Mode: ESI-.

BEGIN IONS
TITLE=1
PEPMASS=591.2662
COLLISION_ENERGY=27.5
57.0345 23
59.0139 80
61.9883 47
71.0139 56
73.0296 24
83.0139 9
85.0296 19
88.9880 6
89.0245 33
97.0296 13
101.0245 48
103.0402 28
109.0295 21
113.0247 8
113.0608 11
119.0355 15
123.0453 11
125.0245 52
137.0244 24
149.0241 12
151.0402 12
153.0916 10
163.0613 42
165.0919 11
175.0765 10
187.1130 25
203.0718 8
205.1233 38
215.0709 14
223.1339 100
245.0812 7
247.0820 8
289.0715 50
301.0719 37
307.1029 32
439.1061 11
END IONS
Ion formula probably C27H43O14-.

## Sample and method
Study organism: Laurus nobilis
Acquired on: Q Exactive
Study: Reference metabolome of Laurus nobilis, several tissues, redundant spectra removed
